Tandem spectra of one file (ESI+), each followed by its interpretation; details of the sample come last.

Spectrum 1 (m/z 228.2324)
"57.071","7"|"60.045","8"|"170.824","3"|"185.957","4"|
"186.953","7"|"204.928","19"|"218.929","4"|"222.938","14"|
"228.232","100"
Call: Ion formula probably C14H30NO+. A better scan would help confirm this. Elutes at 0.5 min.

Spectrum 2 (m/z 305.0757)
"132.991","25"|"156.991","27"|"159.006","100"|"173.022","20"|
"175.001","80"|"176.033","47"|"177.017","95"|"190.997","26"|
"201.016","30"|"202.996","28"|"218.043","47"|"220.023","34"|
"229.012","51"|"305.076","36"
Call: Precursor loses C5H7NO3 to 176.033. No confident formula. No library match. Elutes at 0.7 min.

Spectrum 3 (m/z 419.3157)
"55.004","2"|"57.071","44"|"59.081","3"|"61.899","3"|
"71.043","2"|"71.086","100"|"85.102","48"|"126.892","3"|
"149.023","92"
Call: Likely formula C26H42O4 ([M+H]+, ion C26H43O4+). Elutes at 0.2 min.
Peak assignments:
57.071 = C4H9+
71.086 = C5H11+
85.102 = C6H13+
149.023 = C8H5O3+
Chance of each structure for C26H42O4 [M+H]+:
Diisononyl phthalate, CC(C)CCCCCCOC(=O)c1ccccc1C(=O)OCCCCCCC(C)C: 0.30
Bis(3,5,5-trimethylhexyl) phthalate, CC(CCOC(=O)c1ccccc1C(=O)OCCC(C)CC(C)(C)C)CC(C)(C)C: 0.05
bis(2,4-dimethylheptyl) benzene-1,2-dicarboxylate, CCCC(C)CC(C)COC(=O)c1ccccc1C(=O)OCC(C)CC(C)CCC: 0.03
not listed: 0.62

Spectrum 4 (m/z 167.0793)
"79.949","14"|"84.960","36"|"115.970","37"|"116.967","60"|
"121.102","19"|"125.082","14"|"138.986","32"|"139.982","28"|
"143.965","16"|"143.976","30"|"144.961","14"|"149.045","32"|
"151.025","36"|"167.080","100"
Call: Fragments with one fitting formula: 125.082 C5H9N4+. No confident formula. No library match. Elutes at 0.6 min.

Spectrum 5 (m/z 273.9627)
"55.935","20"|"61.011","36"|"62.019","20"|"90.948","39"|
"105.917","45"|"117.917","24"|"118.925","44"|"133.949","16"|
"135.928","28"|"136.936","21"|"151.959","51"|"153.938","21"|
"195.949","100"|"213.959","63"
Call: Likely inorganic or metal-containing ion. Elutes at 0.7 min.

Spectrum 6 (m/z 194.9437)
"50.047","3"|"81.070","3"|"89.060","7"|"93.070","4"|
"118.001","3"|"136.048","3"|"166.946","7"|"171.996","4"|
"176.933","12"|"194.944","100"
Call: Precursor loses H2O to 176.933. No confident formula. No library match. Elutes at 0.6 min.

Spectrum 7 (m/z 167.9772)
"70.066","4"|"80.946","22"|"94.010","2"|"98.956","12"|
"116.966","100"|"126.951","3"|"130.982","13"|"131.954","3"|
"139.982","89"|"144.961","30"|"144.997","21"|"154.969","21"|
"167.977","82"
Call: Likely inorganic or metal-containing ion. Elutes at 0.5 min.

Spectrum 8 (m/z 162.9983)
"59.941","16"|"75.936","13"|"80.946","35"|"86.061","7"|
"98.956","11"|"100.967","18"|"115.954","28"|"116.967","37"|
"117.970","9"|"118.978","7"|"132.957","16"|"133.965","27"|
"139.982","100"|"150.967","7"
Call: Likely inorganic or metal-containing ion. Elutes at 0.5 min.

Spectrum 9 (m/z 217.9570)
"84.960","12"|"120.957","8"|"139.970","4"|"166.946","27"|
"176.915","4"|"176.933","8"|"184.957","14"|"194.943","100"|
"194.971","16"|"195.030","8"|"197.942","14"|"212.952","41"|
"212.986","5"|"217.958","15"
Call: Likely inorganic or metal-containing ion. Elutes at 0.5 min.

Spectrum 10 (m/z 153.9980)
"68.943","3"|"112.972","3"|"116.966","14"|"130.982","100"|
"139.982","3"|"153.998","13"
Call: Likely inorganic or metal-containing ion. Elutes at 0.5 min.

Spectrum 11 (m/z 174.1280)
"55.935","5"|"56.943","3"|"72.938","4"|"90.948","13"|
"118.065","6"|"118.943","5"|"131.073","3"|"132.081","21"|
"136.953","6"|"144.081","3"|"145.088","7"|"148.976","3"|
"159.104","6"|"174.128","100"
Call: Likely formula C12H15N ([M+H]+, ion C12H16N+). Elutes at 0.3 min.

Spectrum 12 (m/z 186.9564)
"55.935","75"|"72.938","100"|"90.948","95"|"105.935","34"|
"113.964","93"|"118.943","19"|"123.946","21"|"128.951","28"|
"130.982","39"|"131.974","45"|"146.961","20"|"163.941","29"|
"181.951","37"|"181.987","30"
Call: Likely inorganic or metal-containing ion. Elutes at 0.4 min.

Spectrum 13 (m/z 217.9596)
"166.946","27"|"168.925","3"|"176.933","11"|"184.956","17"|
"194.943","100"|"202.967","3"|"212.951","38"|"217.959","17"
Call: Likely inorganic or metal-containing ion. Elutes at 0.4 min.

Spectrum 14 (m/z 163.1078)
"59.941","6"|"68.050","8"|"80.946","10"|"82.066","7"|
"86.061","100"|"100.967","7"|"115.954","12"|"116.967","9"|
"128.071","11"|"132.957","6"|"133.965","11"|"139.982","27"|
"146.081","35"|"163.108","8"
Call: Likely formula C6H14N2O3 ([M+H]+, ion C6H15N2O3+). Elutes at 0.5 min.
Peak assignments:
68.050 = C4H6N+ (loss of C2H9NO3)
82.066 = C5H8N+ (loss of CH7NO3)
86.061 = C4H8NO+ (loss of C2H7NO2)
128.071 = C6H10NO2+ (loss of H2O + NH3)
146.081 = C6H12NO3+ (loss of NH3)
163.108 = C6H15N2O3+ precursor

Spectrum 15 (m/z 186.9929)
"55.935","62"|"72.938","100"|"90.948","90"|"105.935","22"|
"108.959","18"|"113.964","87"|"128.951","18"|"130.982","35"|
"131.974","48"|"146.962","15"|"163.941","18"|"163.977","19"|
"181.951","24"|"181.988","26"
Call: Likely inorganic or metal-containing ion. Elutes at 0.3 min.

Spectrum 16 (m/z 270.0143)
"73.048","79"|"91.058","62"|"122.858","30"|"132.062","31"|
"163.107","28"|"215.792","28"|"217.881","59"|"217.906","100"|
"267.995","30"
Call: Likely siloxane background ion. A better scan would help confirm this. Elutes at 0.3 min.

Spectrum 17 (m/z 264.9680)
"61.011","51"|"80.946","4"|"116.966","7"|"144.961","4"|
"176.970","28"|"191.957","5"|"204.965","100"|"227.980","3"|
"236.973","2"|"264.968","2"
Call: Likely inorganic or metal-containing ion. Elutes at 0.7 min.

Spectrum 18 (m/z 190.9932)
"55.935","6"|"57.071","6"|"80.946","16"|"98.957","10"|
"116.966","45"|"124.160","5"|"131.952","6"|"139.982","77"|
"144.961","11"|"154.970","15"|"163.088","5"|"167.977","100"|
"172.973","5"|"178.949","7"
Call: Likely inorganic or metal-containing ion. Elutes at 0.5 min.

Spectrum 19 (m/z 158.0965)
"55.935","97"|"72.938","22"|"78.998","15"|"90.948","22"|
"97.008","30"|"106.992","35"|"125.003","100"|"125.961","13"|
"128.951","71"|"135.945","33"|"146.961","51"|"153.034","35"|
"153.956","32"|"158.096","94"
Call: Ion formula probably C11H12N+. Possibly formed in the source. Much of the strong signal is not assigned to this ion. Elutes at 0.3 min.

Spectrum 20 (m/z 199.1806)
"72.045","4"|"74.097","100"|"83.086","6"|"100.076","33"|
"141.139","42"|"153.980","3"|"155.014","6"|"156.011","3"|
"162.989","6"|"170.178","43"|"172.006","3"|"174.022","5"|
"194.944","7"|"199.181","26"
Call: Likely formula C11H22N2O ([M+H]+, ion C11H23N2O+). Elutes at 0.3 min.
Peak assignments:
72.045 = C3H6NO+
74.097 = C4H12N+
83.086 = C6H11+
100.076 = C5H10NO+ (loss of C6H13N)
141.139 = C8H17N2+ (loss of C3H6O)
199.181 = C11H23N2O+ precursor
Chance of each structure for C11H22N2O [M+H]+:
3-cyclohexyl-1,1-diethylurea, CCN(CC)C(=O)NC1CCCCC1: 0.33
not listed: 0.67

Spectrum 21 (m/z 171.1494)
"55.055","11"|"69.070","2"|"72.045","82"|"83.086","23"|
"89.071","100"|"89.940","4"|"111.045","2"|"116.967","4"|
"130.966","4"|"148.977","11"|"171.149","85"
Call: Likely formula C9H18N2O ([M+H]+, ion C9H19N2O+). Elutes at 0.4 min.
Peak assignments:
55.055 = C4H7+
72.045 = C3H6NO+ (loss of C6H13N)
83.086 = C6H11+ (loss of C3H8N2O)
89.071 = C3H9N2O+ (loss of C6H10)
171.149 = C9H19N2O+ precursor
Chance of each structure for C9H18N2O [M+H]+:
3-Cyclohexyl-1,1-dimethylurea, CN(C)C(=O)NC1CCCCC1: 0.14
not listed: 0.86

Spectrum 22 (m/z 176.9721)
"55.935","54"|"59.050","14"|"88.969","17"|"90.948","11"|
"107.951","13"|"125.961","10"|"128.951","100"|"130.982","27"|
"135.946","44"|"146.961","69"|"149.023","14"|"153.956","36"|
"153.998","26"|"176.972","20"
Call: Likely inorganic or metal-containing ion. Elutes at 0.4 min.

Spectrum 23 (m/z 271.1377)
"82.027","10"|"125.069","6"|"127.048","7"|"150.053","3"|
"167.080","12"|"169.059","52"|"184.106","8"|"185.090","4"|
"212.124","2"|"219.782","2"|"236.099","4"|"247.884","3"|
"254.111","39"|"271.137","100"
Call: [M+Na]+ of C9H20N4O4, probably Negamycin, CN(CC(=O)O)NC(=O)CC(N)CC(O)CN. Likely class: Carboxylic acids and derivatives. Elutes at 0.6 min.
Peak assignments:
82.027 = C2H5NNaO+
125.069 = C4H10N2NaO+
127.048 = C3H8N2NaO2+
150.053 = C6H9NNaO2+
167.080 = C6H12N2NaO2+
169.059 = C5H10N2NaO3+
184.106 = C6H15N3NaO2+ (loss of C3H5NO2)
185.090 = C6H14N2NaO3+ (loss of C3H6N2O)
254.111 = C9H17N3NaO4+ (loss of NH3)
271.137 = C9H20N4NaO4+ precursor
Chance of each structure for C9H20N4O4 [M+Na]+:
Negamycin, CN(CC(=O)O)NC(=O)CC(N)CC(O)CN: 0.76
not listed: 0.24

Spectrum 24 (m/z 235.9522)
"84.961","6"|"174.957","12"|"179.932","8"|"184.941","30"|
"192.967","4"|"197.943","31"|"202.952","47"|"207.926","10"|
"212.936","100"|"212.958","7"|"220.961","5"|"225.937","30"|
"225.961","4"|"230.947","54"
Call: Likely inorganic or metal-containing ion. Elutes at 0.5 min.

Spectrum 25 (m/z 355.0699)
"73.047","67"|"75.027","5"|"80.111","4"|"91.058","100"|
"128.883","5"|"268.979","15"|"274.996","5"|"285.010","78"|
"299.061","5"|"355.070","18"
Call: Likely siloxane background ion. Elutes at 0.3 min.

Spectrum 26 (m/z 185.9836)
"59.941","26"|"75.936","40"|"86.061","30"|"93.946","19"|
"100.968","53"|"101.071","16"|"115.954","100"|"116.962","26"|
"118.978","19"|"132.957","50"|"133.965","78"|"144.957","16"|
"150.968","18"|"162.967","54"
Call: Likely inorganic or metal-containing ion. Elutes at 0.5 min.

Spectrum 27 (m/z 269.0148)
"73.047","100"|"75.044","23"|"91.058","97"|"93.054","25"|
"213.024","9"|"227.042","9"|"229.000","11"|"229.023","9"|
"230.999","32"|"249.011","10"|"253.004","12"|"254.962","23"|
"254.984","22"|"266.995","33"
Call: No confident formula. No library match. Elutes at 0.2 min.

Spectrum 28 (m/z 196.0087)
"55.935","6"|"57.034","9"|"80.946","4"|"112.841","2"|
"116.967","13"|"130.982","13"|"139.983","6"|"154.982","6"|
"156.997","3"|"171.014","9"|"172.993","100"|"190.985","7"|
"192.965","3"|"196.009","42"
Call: Likely inorganic or metal-containing ion. Elutes at 0.3 min.

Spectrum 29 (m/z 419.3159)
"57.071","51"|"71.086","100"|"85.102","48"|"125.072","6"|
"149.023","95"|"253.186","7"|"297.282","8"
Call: Likely formula C26H42O4 ([M+H]+, ion C26H43O4+). Likely class: Benzene and substituted derivatives. Elutes at 0.6 min.
Peak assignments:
57.071 = C4H9+
71.086 = C5H11+
85.102 = C6H13+
149.023 = C8H5O3+
Chance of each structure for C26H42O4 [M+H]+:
Diisononyl phthalate, CC(C)CCCCCCOC(=O)c1ccccc1C(=O)OCCCCCCC(C)C: 0.30
Bis(3,5,5-trimethylhexyl) phthalate, CC(CCOC(=O)c1ccccc1C(=O)OCCC(C)CC(C)(C)C)CC(C)(C)C: 0.05
bis(2,4-dimethylheptyl) benzene-1,2-dicarboxylate, CCCC(C)CC(C)COC(=O)c1ccccc1C(=O)OCC(C)CC(C)CCC: 0.03
not listed: 0.62

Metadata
Acquired on: Q Exactive HF
Preparation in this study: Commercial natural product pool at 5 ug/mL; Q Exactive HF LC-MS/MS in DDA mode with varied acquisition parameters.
Dose: 5 ug/mL
Material: commercial natural products pool
Method: DDA, Top 15
Dataset: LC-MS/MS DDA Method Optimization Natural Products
